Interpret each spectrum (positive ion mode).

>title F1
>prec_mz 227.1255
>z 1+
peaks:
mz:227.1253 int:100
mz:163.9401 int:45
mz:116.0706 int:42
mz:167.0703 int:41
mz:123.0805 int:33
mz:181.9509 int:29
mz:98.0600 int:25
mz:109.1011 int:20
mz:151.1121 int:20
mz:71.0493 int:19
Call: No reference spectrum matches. No confident formula. It comes off at 134 s.

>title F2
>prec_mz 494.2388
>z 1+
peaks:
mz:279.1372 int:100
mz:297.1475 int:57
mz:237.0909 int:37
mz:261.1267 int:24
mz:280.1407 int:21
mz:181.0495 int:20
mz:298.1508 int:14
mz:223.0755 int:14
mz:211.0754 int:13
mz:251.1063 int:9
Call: Fragment formulas: 297.1475 C19H21O3+, 261.1267 C19H17O+, 237.0909 C16H13O2+, 223.0755 C15H11O2+, 211.0754 C14H11O2+, 181.0495 C9H9O4+. The ion is C25H36NO9+. It comes off at 142 s.

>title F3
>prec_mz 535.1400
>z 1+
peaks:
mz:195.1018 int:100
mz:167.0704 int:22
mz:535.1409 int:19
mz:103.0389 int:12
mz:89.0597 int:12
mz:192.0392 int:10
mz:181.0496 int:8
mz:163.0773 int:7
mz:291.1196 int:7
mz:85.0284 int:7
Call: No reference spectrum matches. No confident formula. By mass alone: 103.0389 C4H7O3+, 89.0597 C4H9O2+, 85.0284 C4H5O2+. It comes off at 138 s.

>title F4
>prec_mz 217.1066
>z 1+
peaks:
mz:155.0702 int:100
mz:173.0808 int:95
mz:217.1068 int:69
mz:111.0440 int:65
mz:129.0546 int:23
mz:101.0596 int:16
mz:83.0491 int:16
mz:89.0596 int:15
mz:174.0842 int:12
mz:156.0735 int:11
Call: Fragment formulas: 173.0808 C8H13O4+, 155.0702 C8H11O3+, 111.0440 C6H7O2+. Tentatively Lactone G (AA-DEG), O=C1CCCCC(=O)OCCOCCO1 (C10H16O5, [M+H]+). It comes off at 133 s.
Ranked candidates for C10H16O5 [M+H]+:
  Lactone G (AA-DEG), O=C1CCCCC(=O)OCCOCCO1: 0.62
  other: 0.38

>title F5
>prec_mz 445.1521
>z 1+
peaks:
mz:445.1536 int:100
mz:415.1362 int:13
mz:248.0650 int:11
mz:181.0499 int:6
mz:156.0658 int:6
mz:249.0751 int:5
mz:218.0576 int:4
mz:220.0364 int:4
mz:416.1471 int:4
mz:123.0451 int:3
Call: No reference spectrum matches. No confident formula. By mass alone: 123.0451 C7H7O2+. It comes off at 140 s.

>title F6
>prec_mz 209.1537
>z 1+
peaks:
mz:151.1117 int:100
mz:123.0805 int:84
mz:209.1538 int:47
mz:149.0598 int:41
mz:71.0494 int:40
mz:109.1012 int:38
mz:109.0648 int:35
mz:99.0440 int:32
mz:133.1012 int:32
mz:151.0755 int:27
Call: Assigned ions: 151.1117 C10H15O+, 123.0805 C8H11O+, 71.0494 C4H7O+. C13H21O2+; most likely C13H20O2 as [M+H]+. No structure assigned. It comes off at 146 s.
Ranked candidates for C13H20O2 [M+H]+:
  CC(=O)C=CC12OC1(C)CCCC2(C)C: 0.11
  3,5,5-trimethyl-4-(3-oxobutyl)cyclohex-2-en-1-one, CC(=O)CCC1C(C)=CC(=O)CC1(C)C: 0.09
  other: 0.80

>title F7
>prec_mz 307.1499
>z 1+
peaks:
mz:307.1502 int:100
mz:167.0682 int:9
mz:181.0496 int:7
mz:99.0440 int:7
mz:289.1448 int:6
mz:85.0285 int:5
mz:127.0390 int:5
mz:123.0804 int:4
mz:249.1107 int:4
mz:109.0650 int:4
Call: Peaks explained: 181.0496 C9H9O4+, 167.0682 C7H12NaO3+. C15H24NaO5+; most likely C15H24O5 as [M+Na]+. No structure assigned. It comes off at 141 s.

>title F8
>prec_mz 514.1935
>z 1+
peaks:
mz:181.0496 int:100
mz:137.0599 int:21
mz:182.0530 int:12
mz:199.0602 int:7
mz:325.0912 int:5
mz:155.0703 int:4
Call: Peaks explained: 181.0496 C9H9O4+, 137.0599 C8H9O2+. [M+NH4]+ of C23H28O12; a weak lead is COc1cc(CO)ccc1OC1OC(COC(=O)c2cc(OC)c(O)c(OC)c2)C(O)C(O)C1O or something close to it. Likely class: Tannins. It comes off at 145 s.
Ranked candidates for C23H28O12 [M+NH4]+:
  COc1cc(CO)ccc1OC1OC(COC(=O)c2cc(OC)c(O)c(OC)c2)C(O)C(O)C1O: 0.58
  other: 0.42

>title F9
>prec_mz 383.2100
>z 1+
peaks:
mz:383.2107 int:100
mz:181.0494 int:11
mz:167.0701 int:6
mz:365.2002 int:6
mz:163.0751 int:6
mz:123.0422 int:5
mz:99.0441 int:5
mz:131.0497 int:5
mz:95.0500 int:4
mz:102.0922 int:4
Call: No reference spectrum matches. Candidate ion formulas, none certain: C18H31N4O3S+ (score 0.23, explains 93%). Precursor loses H2O to 365.2002. By mass alone: 102.0922 C5H12NO+, 95.0500 C6H7O+. It comes off at 138 s.

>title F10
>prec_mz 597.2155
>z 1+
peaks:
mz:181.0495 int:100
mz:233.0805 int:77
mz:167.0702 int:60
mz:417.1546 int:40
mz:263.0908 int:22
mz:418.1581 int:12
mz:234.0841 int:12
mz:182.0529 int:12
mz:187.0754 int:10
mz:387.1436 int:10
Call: Fragments: 417.1546 C22H25O8+, 263.0908 C14H15O5+, 233.0805 C13H13O4+, 187.0754 C12H11O2+, 181.0495 C9H9O4+, 167.0702 C9H11O3+. [M+H]+ of C28H36O14; a weak lead is COc1cc(C(=O)C2COC(c3cc(OC)c(OC4OC(CO)C(O)C(O)C4O)c(OC)c3)C2CO)cc(OC)c1O or something close to it. It comes off at 146 s.

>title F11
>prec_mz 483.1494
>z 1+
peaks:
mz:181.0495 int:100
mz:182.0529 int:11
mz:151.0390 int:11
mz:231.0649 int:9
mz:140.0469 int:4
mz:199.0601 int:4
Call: Fragment formulas: 231.0649 C13H11O4+, 181.0495 C9H9O4+, 151.0390 C8H7O3+. [M+H]+ of C22H26O12; a weak lead is 4-Hydroxy-2-methoxyphenol 1-O-(6-O-syringoyl)glucoside, COc1cc(O)ccc1OC1OC(COC(=O)c2cc(OC)c(O)c(OC)c2)C(O)C(O)C1O or something close to it. It comes off at 144 s.
Ranked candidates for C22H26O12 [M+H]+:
  COc1cc(OC2OC(COC(=O)c3cc(OC)c(O)c(OC)c3)C(O)C(O)C2O)ccc1O: 0.13
  4-Hydroxy-2-methoxyphenol 1-O-(6-O-syringoyl)glucoside, COc1cc(O)ccc1OC1OC(COC(=O)c2cc(OC)c(O)c(OC)c2)C(O)C(O)C1O: 0.07
  other: 0.80

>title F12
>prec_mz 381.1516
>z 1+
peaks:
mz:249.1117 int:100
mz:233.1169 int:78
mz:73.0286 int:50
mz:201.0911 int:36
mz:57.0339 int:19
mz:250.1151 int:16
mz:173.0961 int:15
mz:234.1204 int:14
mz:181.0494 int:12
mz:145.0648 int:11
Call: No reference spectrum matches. No confident formula. Precursor loses C5H8O4 to 249.1117. By mass alone: 73.0286 C3H5O2+, 57.0339 C3H5O+. It comes off at 142 s.

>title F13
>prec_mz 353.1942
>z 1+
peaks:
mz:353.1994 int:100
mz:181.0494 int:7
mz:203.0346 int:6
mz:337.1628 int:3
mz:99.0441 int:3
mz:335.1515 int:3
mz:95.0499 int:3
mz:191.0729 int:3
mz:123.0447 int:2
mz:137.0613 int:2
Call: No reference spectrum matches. No confident formula. By mass alone: 123.0447 C7H7O2+, 95.0499 C6H7O+. It comes off at 138 s.

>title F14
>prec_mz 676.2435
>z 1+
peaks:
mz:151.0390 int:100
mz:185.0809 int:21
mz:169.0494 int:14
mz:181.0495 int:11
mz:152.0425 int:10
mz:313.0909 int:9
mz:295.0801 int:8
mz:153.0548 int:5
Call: Assigned ions: 185.0809 C9H13O4+, 181.0495 C9H9O4+, 169.0494 C8H9O4+, 151.0390 C8H7O3+. C29H42NO17+; most likely C29H38O17 as [M+NH4]+. No structure assigned. It comes off at 137 s.

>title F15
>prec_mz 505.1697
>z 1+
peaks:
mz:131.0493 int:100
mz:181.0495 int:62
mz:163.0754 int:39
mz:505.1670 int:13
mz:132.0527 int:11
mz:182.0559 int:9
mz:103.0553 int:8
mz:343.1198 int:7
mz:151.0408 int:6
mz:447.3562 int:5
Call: Main product ions: 181.0495 C9H9O4+, 163.0754 C10H11O2+, 131.0493 C9H7O+. Ion formula probably C25H29O11+. It comes off at 134 s.

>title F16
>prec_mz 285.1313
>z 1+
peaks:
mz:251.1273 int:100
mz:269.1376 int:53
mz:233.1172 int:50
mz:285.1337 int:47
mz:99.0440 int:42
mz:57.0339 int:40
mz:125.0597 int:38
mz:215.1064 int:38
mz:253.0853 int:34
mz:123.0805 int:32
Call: Ion formula probably C14H21O6+. This ion alone may not settle the call. It comes off at 147 s.

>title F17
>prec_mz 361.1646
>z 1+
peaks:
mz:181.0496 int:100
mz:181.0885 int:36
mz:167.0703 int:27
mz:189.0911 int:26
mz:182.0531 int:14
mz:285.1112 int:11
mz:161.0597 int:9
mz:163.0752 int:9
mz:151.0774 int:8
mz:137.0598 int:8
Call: Main product ions: 285.1112 C17H17O4+, 189.0911 C12H13O2+, 181.0496 C9H9O4+, 167.0703 C9H11O3+, 163.0752 C10H11O2+, 161.0597 C10H9O2+. C20H25O6+; most likely C20H24O6 as [M+H]+. No structure assigned. It comes off at 146 s.

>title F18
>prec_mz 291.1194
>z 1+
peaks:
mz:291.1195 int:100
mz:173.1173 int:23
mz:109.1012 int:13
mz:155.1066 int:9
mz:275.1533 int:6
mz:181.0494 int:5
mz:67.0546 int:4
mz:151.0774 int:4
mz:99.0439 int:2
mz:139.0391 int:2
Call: Ion formula probably C11H19N2O7+. This spectrum alone may not be enough to confirm it. It comes off at 139 s.
Ranked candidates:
  Chrysopine, NC(=O)CCC1NCC2(OCC(O)C(O)C2O)OC1=O as [M+H]+: 0.15
  NC(=O)CCC(NCC(=O)C(O)C(O)C(O)CO)C(=O)O as [M+H-H2O]+: 0.14
  other: 0.71

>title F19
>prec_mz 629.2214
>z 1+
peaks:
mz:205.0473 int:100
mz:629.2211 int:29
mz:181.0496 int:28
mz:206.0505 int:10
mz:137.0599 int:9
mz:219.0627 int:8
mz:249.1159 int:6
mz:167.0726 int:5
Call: Assigned ions: 219.0627 C10H12NaO4+, 205.0473 C9H10NaO4+, 181.0496 C9H9O4+, 137.0599 C8H9O2+. Ion formula probably C30H38NaO13+. It comes off at 142 s.

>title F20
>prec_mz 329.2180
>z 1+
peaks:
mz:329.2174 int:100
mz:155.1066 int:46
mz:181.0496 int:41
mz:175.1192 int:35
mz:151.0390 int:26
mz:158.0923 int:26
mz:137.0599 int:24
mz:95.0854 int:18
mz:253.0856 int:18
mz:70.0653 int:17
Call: Ion formula probably C15H29N4O4+. This scan alone may not settle the call. It comes off at 136 s.

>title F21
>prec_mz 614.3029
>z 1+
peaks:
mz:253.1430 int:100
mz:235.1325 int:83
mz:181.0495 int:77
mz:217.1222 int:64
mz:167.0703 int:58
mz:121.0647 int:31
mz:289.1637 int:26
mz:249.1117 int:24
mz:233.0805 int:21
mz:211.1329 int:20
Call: Main product ions: 253.1430 C14H21O4+, 235.1325 C14H19O3+. [M+NH4]+ of C26H44O15; a weak lead is CC(CC=CCC(C)C(CC(=O)O)OC1OC(COC2OC(C)C(O)C(O)C2O)C(O)C(O)C1O)C(O)CC(=O)O or something close to it. It comes off at 141 s.
Ranked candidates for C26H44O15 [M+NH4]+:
  CC(CC=CCC(C)C(CC(=O)O)OC1OC(COC2OC(C)C(O)C(O)C2O)C(O)C(O)C1O)C(O)CC(=O)O: 0.12
  other: 0.88

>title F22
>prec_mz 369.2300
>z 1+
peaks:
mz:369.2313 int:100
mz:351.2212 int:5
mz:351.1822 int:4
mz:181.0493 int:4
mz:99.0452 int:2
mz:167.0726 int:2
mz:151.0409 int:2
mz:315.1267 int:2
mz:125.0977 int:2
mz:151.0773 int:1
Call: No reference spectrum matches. No confident formula. Precursor loses H2O to 351.2212. By mass alone: 99.0452 C5H7O2+. It comes off at 135 s.

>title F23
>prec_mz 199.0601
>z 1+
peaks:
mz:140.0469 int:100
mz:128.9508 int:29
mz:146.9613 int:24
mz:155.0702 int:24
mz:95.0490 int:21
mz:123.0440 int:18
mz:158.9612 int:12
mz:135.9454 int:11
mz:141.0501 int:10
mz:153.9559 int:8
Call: Fragment formulas: 155.0702 C8H11O3+, 123.0440 C7H7O2+, 95.0490 C6H7O+. [M+H]+ of C9H10O5; a weak lead is Syringic acid, COc1cc(C(=O)O)cc(OC)c1O or something close to it. Likely class: Benzene and substituted derivatives. It comes off at 134 s.
Ranked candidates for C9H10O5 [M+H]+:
  Syringic acid, COc1cc(C(=O)O)cc(OC)c1O: 0.42
  3-Hydroxy-4,5-dimethoxybenzoic acid, COc1cc(C(=O)O)cc(O)c1OC: 0.18
  other: 0.40

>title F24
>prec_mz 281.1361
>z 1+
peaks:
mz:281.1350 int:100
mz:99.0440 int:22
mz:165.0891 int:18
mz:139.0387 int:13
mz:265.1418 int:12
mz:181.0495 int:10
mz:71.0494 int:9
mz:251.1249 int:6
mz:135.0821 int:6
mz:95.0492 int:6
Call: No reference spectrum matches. No confident formula. Precursor loses CH2O to 251.1249. It comes off at 137 s.

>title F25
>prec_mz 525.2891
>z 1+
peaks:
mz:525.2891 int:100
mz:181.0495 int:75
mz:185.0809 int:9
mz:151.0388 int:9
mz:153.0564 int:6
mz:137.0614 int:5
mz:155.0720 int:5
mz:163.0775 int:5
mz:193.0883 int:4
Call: [M+Na]+ of C22H46O12, probably undecaethylene glycol, OCCOCCOCCOCCOCCOCCOCCOCCOCCOCCOCCO. This ion alone may not settle the call. It comes off at 140 s.

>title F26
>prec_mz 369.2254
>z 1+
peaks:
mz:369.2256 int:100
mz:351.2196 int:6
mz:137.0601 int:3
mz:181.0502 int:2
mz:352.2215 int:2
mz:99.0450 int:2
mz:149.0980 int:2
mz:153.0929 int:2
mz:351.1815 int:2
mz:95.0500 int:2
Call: Ion formula probably C20H33O6+. This ion alone may not settle the call. It comes off at 149 s.

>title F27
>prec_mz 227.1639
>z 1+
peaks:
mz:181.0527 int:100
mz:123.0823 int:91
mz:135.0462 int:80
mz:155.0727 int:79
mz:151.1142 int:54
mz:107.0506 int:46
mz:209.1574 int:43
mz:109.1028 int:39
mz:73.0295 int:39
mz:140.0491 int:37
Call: The ion is C13H23O3+. This scan alone may not settle the call. Much of the strong signal is not assigned to this ion. It comes off at 138 s.

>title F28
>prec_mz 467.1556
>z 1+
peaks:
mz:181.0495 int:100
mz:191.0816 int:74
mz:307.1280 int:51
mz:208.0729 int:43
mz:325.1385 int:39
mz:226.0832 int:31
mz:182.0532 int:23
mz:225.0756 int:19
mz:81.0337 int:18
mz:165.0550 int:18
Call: Assigned ions: 225.0756 C11H13O5+, 181.0495 C9H9O4+, 165.0550 C9H9O3+, 81.0337 C5H5O+. Ion formula probably C22H27O11+. It comes off at 143 s.

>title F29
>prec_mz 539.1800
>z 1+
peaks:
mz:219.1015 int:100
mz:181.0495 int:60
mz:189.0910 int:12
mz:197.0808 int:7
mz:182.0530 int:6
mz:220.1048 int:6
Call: C25H31O13+; most likely C25H30O13 as [M+H]+. No structure assigned. This scan alone may not settle the call. It comes off at 148 s.

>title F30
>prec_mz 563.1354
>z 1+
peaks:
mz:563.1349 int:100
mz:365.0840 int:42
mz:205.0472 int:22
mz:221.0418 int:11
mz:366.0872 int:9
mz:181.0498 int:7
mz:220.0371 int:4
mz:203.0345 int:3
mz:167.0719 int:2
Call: Fragment formulas: 221.0418 C9H10NaO5+, 205.0472 C9H10NaO4+, 203.0345 C11H7O4+, 181.0498 C9H9O4+. [M+Na]+ of C24H28O14; a weak lead is COc1cc(C(=O)OCC2OC(Oc3c(OC)cc(C(=O)O)cc3OC)C(O)C(O)C2O)cc(OC)c1O or something close to it. It comes off at 136 s.
Ranked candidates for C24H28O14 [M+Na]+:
  COc1cc(C(=O)OCC2OC(Oc3c(OC)cc(C(=O)O)cc3OC)C(O)C(O)C2O)cc(OC)c1O: 0.59
  COc1cc(C(=O)OCC2OC(OC(=O)c3cc(OC)c(O)c(OC)c3)C(O)C(O)C2O)cc(OC)c1O: 0.12
  other: 0.29

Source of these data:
Organism or sample type: Homo sapiens
Mass spectrometer: Q Exactive
Preparation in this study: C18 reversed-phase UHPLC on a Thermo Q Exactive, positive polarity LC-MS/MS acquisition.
Method: C18 RP-UHPLC, positive mode, Q Exactive
Material: feces
Dataset: ONR HumanStudy
Accession: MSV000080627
